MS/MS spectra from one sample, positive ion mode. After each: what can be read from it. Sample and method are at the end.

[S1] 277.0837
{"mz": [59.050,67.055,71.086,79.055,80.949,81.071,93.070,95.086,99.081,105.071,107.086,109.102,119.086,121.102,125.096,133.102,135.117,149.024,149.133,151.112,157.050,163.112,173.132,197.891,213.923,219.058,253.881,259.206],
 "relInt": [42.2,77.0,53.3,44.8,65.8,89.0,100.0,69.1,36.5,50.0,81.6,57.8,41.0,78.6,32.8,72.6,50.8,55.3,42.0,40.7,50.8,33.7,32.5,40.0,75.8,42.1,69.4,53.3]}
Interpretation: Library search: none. No formula scored well. By mass alone: 163.112 C11H15O+, 157.050 C7H9O4+, 151.112 C10H15O+, 135.117 C10H15+, 133.102 C10H13+, 125.096 C8H13O+, 121.102 C9H13+, 119.086 C9H11+, 109.102 C8H13+, 107.086 C8H11+, 105.071 C8H9+, 99.081 C6H11O+, 95.086 C7H11+, 93.070 C7H9+. Eluted at 3.8 min.

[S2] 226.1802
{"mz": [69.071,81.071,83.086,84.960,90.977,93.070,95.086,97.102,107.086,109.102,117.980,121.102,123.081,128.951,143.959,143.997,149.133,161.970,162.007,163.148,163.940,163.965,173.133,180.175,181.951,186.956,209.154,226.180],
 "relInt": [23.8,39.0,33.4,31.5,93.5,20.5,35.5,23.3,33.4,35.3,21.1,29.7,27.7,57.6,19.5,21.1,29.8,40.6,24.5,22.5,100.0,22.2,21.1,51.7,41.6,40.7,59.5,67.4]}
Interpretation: Best ion formula, uncertain: C13H24NO2+. Estimated probability 0.78. Eluted at 3.8 min.
Peaks:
  226.180 C13H24NO2+ (precursor)
  209.154 C13H21O2+
  180.175 C12H22N+
  173.133 C13H17+
  163.148 C12H19+
  149.133 C11H17+
  123.081 C8H11O+
  121.102 C9H13+
  109.102 C8H13+
  107.086 C8H11+
  97.102 C7H13+
  95.086 C7H11+
  93.070 C7H9+
  83.086 C6H11+
  81.071 C6H9+
  69.071 C5H9+

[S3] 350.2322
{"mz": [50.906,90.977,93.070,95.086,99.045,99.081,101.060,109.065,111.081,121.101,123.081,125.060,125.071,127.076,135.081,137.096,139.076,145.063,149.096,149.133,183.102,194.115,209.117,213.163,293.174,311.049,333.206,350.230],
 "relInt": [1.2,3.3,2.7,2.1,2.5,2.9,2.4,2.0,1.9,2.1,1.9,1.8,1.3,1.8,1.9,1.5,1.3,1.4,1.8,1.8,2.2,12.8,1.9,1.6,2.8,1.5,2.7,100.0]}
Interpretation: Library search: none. No formula scored well. Mass differences fit NH3 to 333.206. By mass alone: 149.133 C11H17+, 149.096 C10H13O+, 139.076 C8H11O2+, 137.096 C9H13O+, 135.081 C9H11O+, 127.076 C7H11O2+, 125.071 C6H9N2O+, 125.060 C7H9O2+, 123.081 C8H11O+, 121.101 C9H13+, 111.081 C7H11O+, 109.065 C7H9O+, 101.060 C5H9O2+, 99.081 C6H11O+, 99.045 C5H7O2+, 95.086 C7H11+, 93.070 C7H9+. Eluted at 3.7 min.

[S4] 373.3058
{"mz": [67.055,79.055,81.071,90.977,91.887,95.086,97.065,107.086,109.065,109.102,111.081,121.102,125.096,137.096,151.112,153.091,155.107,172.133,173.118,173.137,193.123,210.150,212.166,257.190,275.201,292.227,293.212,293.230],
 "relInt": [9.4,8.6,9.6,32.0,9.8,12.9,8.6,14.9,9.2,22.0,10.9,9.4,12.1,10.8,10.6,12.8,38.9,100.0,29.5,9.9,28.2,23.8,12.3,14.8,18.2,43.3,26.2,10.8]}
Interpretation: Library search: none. No formula scored well. By mass alone: 173.118 C9H17O3+, 172.133 C9H18NO2+, 153.091 C9H13O2+, 151.112 C10H15O+, 137.096 C9H13O+, 125.096 C8H13O+, 121.102 C9H13+, 111.081 C7H11O+, 109.102 C8H13+, 109.065 C7H9O+, 107.086 C8H11+, 97.065 C6H9O+, 95.086 C7H11+. Eluted at 3.7 min.

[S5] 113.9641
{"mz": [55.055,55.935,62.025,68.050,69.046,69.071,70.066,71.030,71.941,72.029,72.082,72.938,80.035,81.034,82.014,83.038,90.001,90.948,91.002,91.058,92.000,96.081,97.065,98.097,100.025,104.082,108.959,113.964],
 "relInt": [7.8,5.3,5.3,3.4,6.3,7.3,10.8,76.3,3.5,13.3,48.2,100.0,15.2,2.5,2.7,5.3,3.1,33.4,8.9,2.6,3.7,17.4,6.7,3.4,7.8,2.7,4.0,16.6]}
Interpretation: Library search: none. No formula scored well. Eluted at 3.8 min.

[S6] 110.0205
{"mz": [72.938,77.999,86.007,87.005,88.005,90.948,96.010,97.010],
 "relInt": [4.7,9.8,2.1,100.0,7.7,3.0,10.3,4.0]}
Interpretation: Probably not a sample metabolite as such: magnesium adduct ion, MgC2H4N3O+. This scan alone may not settle the call. Estimated probability 0.89. Eluted at 3.7 min.

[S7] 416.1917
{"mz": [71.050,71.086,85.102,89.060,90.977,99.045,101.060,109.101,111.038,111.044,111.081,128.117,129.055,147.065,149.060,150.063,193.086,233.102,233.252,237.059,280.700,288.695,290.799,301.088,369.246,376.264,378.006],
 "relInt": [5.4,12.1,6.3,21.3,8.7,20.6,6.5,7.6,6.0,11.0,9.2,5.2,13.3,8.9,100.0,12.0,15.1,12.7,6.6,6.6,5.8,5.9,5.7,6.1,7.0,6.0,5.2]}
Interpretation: Best ion formula, uncertain: C19H30NO9+. Estimated probability 0.57. Eluted at 3.8 min.
Peaks:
  233.102 C10H17O6+
  193.086 C11H13O3+
  149.060 C9H9O2+
  147.065 C6H11O4+
  129.055 C6H9O3+
  111.081 C7H11O+
  111.044 C6H7O2+
  109.101 C8H13+
  101.060 C5H9O2+
  99.045 C5H7O2+
  89.060 C4H9O2+
  85.102 C6H13+
  71.086 C5H11+
  71.050 C4H7O+

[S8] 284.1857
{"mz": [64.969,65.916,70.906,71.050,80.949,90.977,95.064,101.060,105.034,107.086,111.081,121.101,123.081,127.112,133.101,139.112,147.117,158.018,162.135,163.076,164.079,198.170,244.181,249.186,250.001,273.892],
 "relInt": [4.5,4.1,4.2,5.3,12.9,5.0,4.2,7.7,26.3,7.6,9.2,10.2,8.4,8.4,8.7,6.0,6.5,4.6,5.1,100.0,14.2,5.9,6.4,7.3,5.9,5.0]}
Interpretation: C15H26NO4+; most likely C15H22O4 as [M+NH4]+. No structure assigned. Some main peaks are unassigned, so the spectrum may be mixed. Eluted at 3.7 min.

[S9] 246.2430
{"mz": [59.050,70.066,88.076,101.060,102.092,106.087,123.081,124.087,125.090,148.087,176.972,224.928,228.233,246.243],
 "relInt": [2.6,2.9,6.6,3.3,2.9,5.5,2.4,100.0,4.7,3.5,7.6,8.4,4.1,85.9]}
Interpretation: Best ion formula, uncertain: C14H32NO2+. Eluted at 3.8 min.

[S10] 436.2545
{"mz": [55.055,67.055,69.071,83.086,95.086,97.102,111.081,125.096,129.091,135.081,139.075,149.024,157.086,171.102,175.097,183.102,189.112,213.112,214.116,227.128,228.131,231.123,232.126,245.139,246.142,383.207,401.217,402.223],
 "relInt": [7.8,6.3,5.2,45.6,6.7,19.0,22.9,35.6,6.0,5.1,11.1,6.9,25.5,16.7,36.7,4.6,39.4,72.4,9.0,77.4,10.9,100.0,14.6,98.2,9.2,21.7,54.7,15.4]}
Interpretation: Best ion formula, uncertain: C20H38NO9+. Eluted at 3.8 min.
Peaks:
  401.217 C20H33O8+
  383.207 C20H31O7+
  245.139 C12H21O5+
  231.123 C11H19O5+
  227.128 C12H19O4+
  213.112 C11H17O4+
  189.112 C9H17O4+
  183.102 C10H15O3+
  175.097 C8H15O4+
  171.102 C9H15O3+
  157.086 C8H13O3+
  149.024 C8H5O3+
  139.075 C8H11O2+
  135.081 C9H11O+
  129.091 C7H13O2+
  125.096 C8H13O+
  111.081 C7H11O+
  97.102 C7H13+
  95.086 C7H11+
  83.086 C6H11+
  69.071 C5H9+
  67.055 C5H7+
  55.055 C4H7+

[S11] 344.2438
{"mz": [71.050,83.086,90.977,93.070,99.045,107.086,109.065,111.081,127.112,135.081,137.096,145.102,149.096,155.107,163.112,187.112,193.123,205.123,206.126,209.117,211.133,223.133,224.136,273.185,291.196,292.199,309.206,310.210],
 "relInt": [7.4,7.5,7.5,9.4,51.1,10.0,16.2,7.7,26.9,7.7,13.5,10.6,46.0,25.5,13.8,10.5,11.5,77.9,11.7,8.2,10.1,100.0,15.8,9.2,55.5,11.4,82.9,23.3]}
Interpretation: C18H34NO5+; most likely C18H30O5 as [M+NH4]+. No structure assigned. Estimated probability 0.88. Eluted at 3.8 min.
Peaks:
  309.206 C18H29O4+
  291.196 C18H27O3+
  273.185 C18H25O2+
  211.133 C12H19O3+
  187.112 C13H15O+
  163.112 C11H15O+
  155.107 C9H15O2+
  149.096 C10H13O+
  145.102 C11H13+
  137.096 C9H13O+
  135.081 C9H11O+
  127.112 C8H15O+
  111.081 C7H11O+
  109.065 C7H9O+
  107.086 C8H11+
  99.045 C5H7O2+
  93.070 C7H9+
  83.086 C6H11+
  71.050 C4H7O+

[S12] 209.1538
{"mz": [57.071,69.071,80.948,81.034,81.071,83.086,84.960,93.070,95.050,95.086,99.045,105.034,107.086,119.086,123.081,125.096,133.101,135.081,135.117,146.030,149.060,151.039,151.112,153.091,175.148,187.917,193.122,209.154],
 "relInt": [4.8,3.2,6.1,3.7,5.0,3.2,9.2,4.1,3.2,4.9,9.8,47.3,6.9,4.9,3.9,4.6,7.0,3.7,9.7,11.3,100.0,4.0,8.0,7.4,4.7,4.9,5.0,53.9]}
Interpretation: Best ion formula, uncertain: C13H21O2+. Some main peaks are unassigned, so the spectrum may be mixed. Eluted at 3.7 min.

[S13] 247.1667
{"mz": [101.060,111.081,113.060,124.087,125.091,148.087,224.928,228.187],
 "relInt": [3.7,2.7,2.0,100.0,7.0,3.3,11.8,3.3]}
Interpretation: Best ion formula, uncertain: C12H19N6+. Estimated probability 0.57. Eluted at 3.8 min.
Peaks:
  124.087 C6H10N3+

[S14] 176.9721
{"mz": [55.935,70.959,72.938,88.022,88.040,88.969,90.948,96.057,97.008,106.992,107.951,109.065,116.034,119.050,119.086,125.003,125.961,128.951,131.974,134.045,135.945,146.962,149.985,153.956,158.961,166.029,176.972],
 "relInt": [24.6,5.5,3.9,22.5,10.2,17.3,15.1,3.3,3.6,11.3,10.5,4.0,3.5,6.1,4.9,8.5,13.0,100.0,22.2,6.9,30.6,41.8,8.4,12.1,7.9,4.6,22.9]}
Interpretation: Reads as inorganic or metal-containing ion. Estimated probability 0.80. Eluted at 3.8 min.

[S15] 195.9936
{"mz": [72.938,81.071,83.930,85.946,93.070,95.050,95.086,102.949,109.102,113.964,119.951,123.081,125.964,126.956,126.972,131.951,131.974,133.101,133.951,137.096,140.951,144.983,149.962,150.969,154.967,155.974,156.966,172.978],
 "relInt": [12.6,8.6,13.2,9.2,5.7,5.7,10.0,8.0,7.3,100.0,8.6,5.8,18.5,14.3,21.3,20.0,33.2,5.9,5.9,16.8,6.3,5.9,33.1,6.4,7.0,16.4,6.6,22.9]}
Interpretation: Reads as inorganic or metal-containing ion. Estimated probability 0.80. Eluted at 3.7 min.

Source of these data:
Source: Homo sapiens
Mass spectrometer: Q Exactive
Study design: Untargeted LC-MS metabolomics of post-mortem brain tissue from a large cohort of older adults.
Material: brain tissue
Title: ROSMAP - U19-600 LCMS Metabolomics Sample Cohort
Tags: brain
